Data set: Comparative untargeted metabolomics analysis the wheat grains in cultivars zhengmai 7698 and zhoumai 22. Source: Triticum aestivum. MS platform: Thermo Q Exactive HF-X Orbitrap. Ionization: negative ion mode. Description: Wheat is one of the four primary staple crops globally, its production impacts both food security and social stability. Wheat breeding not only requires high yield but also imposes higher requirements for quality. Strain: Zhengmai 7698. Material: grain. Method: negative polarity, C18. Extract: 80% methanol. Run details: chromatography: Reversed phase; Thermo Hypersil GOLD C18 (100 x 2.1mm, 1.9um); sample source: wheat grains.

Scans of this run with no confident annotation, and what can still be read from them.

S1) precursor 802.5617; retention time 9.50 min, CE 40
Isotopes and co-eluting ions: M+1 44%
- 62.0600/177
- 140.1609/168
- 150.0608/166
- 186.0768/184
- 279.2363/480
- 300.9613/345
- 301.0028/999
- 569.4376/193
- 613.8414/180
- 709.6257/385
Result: Ion formula probably C43H81NO10P-.

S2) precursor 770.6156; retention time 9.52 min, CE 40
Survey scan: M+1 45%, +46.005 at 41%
- 59.0127/999 C2H3O2-
- 71.0127/510 C3H3O2-
- 89.0235/711 C3H5O3-
- 101.0237/204 C4H5O3-
- 119.0351/390 C4H7O4-
- 152.9973/153
- 179.0578/235 C9H9NO3-•
- 279.2369/322
- 280.2412/362
- 281.2487/162
- 282.2557/112
- 300.9958/732
- 590.5583/238
- 608.5670/167
Result: Likely the lipid HexCer 38:1;O3 (C44H85NO9, [M-H]-). Confidence 0.86.

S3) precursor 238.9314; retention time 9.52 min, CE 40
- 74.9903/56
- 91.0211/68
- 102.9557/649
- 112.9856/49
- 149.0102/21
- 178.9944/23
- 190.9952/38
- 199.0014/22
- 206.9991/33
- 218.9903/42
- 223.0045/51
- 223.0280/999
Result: Probably not a sample metabolite as such: salt cluster ion, C3H3O6ClNa3-. This scan alone may not settle the call. Confidence 0.92. The spectrum may be mixed.

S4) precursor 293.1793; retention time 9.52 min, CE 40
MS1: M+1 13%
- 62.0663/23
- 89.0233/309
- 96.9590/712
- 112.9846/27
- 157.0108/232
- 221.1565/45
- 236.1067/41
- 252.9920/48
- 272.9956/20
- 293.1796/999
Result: Candidate ion formulas, none certain: C14H29O4S- 0.80. The first would be C14H30O4S as [M-H]-. Assuming C14H29O4S-: assigned ions: 221.1565 C11H25O2S-, 96.9590 HO4S-, 89.0233 C3H5O3-.

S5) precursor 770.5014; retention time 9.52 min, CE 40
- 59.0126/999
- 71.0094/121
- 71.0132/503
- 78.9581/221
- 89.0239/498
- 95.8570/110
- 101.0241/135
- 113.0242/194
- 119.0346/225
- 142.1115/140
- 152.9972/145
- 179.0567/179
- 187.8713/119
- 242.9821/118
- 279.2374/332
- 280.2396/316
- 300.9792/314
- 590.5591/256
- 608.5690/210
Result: Unknown. The spectrum may be mixed.

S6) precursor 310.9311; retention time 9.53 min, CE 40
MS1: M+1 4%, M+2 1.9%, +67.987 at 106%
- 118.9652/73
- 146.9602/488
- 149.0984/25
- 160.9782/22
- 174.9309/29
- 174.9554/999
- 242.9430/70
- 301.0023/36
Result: Reads as inorganic or metal-containing ion. Confidence 0.80.

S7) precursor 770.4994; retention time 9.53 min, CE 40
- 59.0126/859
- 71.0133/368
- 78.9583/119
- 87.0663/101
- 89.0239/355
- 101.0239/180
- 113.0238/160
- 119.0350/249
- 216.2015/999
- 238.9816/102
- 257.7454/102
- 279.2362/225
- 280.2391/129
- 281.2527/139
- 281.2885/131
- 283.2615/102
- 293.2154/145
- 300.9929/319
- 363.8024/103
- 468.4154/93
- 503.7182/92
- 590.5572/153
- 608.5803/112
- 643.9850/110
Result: Not annotated. The spectrum may be mixed.

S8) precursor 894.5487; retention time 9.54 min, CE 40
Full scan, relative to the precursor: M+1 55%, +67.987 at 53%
- 112.9843/989 C2H2NaO4-
- 300.9802/999
- 445.4726/256
- 536.1013/243
Result: Ion formula probably C46H82NNaO12P-. This ion alone may not settle the call. Confidence 0.56.

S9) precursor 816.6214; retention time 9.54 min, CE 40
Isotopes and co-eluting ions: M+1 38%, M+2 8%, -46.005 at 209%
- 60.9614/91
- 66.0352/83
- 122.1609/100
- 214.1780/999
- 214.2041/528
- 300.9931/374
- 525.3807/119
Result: Ion formula probably C45H86NO11-. This ion alone may not settle the call. Much of the strong signal is not assigned to this ion.

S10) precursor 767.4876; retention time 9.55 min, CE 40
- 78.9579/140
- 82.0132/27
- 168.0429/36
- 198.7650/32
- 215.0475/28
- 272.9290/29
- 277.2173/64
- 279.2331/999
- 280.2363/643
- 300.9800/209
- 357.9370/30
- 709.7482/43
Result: Ion formula C42H72O10P-; adduct and structure open. The spectrum may be mixed.

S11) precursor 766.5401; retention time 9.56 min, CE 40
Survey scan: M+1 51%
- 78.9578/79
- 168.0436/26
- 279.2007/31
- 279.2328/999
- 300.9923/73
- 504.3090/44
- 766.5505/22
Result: Ion formula C43H77NO8P-; adduct and structure open. This scan alone may not settle the call.

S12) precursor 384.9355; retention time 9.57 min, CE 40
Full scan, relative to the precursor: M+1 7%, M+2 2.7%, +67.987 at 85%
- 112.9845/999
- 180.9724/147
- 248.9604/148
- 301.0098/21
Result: Probably not a sample metabolite as such: salt cluster ion, C6O6F9Na2-. Confidence 0.96.

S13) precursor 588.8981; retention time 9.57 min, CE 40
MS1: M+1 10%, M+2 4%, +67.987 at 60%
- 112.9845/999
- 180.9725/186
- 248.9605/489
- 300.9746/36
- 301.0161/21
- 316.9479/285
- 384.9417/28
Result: Reads as inorganic or metal-containing ion. Confidence 0.80.

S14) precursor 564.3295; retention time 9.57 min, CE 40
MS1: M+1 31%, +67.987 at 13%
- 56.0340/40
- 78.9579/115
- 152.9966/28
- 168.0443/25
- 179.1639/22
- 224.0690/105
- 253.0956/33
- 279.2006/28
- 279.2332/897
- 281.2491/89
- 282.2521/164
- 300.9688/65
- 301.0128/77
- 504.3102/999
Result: Ion formula C27H51NO9P-; adduct and structure open. This scan alone may not settle the call.

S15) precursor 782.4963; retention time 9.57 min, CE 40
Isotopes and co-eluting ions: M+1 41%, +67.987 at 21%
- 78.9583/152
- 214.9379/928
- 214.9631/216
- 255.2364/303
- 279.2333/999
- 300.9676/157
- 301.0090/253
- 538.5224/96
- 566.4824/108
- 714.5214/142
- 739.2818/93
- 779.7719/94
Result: Ion formula probably C42H73NO10P-. This scan alone may not settle the call.

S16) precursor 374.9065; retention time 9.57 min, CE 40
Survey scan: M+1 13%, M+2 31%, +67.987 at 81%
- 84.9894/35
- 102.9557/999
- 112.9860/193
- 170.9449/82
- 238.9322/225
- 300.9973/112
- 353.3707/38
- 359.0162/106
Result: Probably not a sample metabolite as such: salt cluster ion, C5H5O10ClNa5-. This scan alone may not settle the call. Confidence 0.95.

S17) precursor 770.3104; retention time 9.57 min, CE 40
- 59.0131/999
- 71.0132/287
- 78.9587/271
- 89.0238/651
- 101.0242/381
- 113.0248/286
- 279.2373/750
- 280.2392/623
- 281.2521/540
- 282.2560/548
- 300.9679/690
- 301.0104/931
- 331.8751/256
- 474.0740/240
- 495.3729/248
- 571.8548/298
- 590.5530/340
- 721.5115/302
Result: Not annotated. The spectrum may be mixed.

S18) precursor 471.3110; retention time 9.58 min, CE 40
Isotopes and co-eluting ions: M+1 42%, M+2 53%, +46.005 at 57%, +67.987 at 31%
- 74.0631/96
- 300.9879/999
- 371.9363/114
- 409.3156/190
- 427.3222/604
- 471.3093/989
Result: Ion formula probably C29H43O5-.

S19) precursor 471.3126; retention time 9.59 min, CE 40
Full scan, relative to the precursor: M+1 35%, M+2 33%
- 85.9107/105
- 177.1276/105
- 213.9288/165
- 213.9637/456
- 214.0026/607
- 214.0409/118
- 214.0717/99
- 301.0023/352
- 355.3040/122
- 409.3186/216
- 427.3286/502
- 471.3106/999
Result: Ion formula C29H43O5-; adduct and structure open. This scan alone may not settle the call. Much of the strong signal is not assigned to this ion.
